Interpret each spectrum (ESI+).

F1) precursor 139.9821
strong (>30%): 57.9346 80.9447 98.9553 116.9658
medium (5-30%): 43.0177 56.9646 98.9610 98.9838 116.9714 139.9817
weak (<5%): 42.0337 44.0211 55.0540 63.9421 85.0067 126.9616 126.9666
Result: Likely inorganic or metal-containing ion. Estimated probability 0.80. Observed at 463 s. Collision energy 35.

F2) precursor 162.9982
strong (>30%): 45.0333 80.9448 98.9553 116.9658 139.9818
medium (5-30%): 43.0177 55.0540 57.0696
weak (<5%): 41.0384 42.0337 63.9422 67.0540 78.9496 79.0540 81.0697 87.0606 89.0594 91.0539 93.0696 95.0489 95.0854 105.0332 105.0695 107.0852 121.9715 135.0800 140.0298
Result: Likely inorganic or metal-containing ion. Estimated probability 0.80. Observed at 464 s. Collision energy 35.

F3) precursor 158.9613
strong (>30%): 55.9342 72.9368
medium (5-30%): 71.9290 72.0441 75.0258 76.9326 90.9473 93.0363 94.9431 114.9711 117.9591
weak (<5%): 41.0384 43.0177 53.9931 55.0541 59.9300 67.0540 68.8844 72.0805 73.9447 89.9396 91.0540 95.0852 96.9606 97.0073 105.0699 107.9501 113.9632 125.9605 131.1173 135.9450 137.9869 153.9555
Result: Likely inorganic or metal-containing ion. Estimated probability 0.80. Observed at 465 s. Collision energy 35.

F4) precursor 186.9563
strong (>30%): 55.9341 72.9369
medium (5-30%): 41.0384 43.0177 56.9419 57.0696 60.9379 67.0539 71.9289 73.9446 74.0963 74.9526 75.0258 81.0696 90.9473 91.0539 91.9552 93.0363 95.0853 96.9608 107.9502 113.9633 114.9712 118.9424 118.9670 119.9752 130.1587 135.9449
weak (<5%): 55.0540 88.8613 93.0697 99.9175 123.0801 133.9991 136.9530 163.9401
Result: Likely inorganic or metal-containing ion. Estimated probability 0.80. Observed at 465 s. Collision energy 35.

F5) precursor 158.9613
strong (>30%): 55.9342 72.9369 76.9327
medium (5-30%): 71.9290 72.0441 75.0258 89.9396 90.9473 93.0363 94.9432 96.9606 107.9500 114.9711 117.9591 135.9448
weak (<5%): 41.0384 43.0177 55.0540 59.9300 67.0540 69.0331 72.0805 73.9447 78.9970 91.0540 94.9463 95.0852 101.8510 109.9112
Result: Likely inorganic or metal-containing ion. Estimated probability 0.80. Observed at 468 s. Collision energy 35.

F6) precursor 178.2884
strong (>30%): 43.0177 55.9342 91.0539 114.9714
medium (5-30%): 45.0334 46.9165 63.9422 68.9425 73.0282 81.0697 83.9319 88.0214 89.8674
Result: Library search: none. Formula: undetermined. Observed at 468 s. Collision energy 35.

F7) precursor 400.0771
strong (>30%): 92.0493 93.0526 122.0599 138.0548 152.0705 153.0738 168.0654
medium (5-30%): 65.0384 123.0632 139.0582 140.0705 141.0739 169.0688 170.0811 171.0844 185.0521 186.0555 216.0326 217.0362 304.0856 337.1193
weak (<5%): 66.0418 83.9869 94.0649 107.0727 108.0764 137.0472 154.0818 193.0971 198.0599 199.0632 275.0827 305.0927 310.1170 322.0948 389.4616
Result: [M+H]+ of C16H15F2N3O5S; a weak lead is COc1ccnc(CS(=O)(=O)c2nc3ccc(OC(F)F)cc3[nH]2)c1OC or something close to it. Class: Benzimidazoles. Estimated probability 0.52. Observed at 471 s. Collision energy 35.
Assigned peaks: 65.0384 C5H5+ | 92.0493 C6H6N+ | 171.0844 C9H11F2N+• | 185.0521 C8H7F2N2O+ | 186.0555 C8H9FNO3+
Chance of each structure for C16H15F2N3O5S [M+H]+: COc1ccnc(CS(=O)(=O)c2nc3ccc(OC(F)F)cc3[nH]2)c1OC (0.45) | COc1ccnc(CS(=O)(=O)c2nc3ccccc3n2OC(F)F)c1OC (0.04) | not listed (0.51)

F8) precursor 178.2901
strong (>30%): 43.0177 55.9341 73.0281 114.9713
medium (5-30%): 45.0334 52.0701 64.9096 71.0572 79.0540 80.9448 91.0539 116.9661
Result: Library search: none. Formula: undetermined. Observed at 472 s. Collision energy 35.

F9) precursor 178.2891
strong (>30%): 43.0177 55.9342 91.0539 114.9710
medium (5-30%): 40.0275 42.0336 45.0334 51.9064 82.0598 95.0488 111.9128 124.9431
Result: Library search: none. Formula: undetermined. Observed at 475 s. Collision energy 35.

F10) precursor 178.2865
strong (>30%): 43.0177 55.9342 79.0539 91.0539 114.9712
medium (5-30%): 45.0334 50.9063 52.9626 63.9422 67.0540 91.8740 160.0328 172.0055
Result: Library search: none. Formula: undetermined. Observed at 476 s. Collision energy 35.

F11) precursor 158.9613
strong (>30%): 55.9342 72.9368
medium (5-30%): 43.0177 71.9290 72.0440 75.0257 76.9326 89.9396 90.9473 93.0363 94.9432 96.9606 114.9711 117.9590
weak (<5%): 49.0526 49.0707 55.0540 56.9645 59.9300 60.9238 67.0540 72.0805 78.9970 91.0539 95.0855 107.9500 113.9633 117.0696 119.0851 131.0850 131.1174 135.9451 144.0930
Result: Probably not a sample metabolite as such: iron adduct ion, FeC3H5NO3+. Estimated probability 0.97. Observed at 477 s. Collision energy 35.

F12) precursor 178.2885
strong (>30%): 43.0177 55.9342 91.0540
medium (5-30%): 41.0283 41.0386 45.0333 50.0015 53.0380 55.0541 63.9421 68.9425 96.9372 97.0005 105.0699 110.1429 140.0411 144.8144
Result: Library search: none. Formula: undetermined. Observed at 478 s. Collision energy 35.

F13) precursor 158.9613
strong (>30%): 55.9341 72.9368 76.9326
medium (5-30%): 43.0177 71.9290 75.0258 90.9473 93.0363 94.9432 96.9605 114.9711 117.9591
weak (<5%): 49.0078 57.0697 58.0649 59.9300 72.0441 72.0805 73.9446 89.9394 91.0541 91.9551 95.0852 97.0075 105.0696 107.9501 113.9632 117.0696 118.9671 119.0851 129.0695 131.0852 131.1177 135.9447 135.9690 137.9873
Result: Probably not a sample metabolite as such: iron adduct ion, FeC3H5NO3+. Estimated probability 0.97. Observed at 480 s. Collision energy 35.

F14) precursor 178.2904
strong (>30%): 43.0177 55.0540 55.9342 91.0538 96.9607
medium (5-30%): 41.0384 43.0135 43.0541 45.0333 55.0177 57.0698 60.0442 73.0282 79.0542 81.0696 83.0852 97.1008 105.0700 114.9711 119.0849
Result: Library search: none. Formula: undetermined. Observed at 482 s. Collision energy 35.

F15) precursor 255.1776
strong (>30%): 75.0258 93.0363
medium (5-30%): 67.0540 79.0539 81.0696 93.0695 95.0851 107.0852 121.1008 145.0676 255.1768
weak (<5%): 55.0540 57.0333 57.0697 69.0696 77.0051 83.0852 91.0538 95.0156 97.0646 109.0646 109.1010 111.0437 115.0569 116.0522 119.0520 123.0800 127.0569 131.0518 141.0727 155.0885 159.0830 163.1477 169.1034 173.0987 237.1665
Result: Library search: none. Formula candidates: C15H27OS+ 0.73. If C15H27OS+: fragments: 159.0830 C8H15OS+, 145.0676 C7H13OS+, 121.1008 C9H13+, 107.0852 C8H11+, 95.0851 C7H11+, 93.0695 C7H9+, 93.0363 C3H9OS+, 81.0696 C6H9+, 79.0539 C6H7+, 75.0258 C3H7S+, 67.0540 C5H7+, 55.0540 C4H7+. Observed at 482 s. Collision energy 35.

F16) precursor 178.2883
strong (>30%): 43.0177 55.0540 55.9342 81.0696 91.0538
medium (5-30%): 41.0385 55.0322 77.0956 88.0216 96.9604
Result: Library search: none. Formula: undetermined. Observed at 483 s. Collision energy 35.

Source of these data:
Organism or sample type: Homo sapiens
Instrument: Thermo Orbitrap Fusion Lumos Tribrid
Time: day 28 after CAR T infusion
Method: reversed-phase positive
Clinical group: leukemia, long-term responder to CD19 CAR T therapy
Material: bone marrow serum
Treatment: CD19 CAR T cell therapy
This injection: sample source: Bone marrow serum
Dataset: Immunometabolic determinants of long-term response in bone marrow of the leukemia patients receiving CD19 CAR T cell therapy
